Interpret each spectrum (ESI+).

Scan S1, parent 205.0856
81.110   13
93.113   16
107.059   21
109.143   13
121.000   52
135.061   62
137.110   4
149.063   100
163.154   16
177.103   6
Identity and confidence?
Composition C12H13O3+; not identified further. This scan alone may not settle the call. Much of the strong signal is not assigned to this ion. Retention time: 8.2 min.

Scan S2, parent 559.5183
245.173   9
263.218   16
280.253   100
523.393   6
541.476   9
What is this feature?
Tentative composition C36H67N2O2+. This scan alone may not settle the call. Retention time: 8.3 min.

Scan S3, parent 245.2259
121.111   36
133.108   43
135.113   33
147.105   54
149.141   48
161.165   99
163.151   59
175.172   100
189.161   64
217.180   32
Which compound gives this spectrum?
Tentative composition C18H29+. May be an in-source fragment. Much of the strong signal is not assigned to this ion. Retention time: 8.3 min.

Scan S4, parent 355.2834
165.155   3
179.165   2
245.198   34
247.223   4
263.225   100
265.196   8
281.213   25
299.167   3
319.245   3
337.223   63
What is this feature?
Composition C21H39O4+; not identified further. This scan alone may not settle the call. Much of the strong signal is not assigned to this ion. Retention time: 8.3 min.

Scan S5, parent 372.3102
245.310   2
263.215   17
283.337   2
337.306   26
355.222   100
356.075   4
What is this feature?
Tentative composition C21H42NO4+. Much of the strong signal is not assigned to this ion. Retention time: 8.5 min.

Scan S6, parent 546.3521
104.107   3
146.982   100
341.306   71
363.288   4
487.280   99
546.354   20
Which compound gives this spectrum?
Likely the lipid LPC 18:0 (C26H54NO7P, [M+Na]+). Retention time: 8.6 min.
Assigned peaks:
146.982: C2H5NaO4P+
341.306: C21H41O3+
487.280: C23H45NaO7P+ (loss of C3H9N)
546.354: C26H54NNaO7P+ precursor

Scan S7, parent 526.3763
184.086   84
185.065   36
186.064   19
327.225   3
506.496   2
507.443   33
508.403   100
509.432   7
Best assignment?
Tentative composition C26H55NO7P+. The selected precursor is its M+2 isotope peak. Retention time: 8.7 min.

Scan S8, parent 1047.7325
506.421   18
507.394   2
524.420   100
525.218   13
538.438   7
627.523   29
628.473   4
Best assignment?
Composition C52H109N2O14P2+; not identified further. This scan alone may not settle the call. Much of the strong signal is not assigned to this ion. Retention time: 9.0 min.

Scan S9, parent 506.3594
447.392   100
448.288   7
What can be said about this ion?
Tentative composition C26H53NO6P+. Retention time: 9.0 min.

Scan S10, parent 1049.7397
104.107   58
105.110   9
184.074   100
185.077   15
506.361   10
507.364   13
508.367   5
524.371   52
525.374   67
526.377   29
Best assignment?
Tentative composition C52H109N2O14P2+. The selected precursor is its M+2 isotope peak. Retention time: 9.0 min.

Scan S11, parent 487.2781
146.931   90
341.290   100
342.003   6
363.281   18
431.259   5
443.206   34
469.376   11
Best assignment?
Tentative composition C23H45NaO7P+. This scan alone may not settle the call. Retention time: 9.1 min.

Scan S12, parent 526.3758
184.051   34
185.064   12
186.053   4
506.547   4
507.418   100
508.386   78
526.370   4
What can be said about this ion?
Tentative composition C26H55NO7P+. The selected precursor is its M+2 isotope peak. Retention time: 9.2 min.

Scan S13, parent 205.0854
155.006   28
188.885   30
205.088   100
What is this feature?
Tentative composition C12H13O3+. This scan alone may not settle the call. Retention time: 9.2 min.

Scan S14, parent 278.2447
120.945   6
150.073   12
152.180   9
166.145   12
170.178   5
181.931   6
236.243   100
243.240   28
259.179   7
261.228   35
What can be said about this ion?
Tentative composition C16H33NNaO+. Another ion of the same compound would help confirm this. Much of the strong signal is not assigned to this ion. Retention time: 9.2 min.

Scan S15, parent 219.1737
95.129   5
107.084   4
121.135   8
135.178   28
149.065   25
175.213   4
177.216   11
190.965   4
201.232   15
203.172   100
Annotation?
Tentative composition C15H23O+. This scan alone may not settle the call. Much of the strong signal is not assigned to this ion. Retention time: 9.2 min.

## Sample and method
Organism: Homo sapiens
Material: plasma
Method: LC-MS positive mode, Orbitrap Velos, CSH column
Extract: modified Folch chloroform/methanol
Title: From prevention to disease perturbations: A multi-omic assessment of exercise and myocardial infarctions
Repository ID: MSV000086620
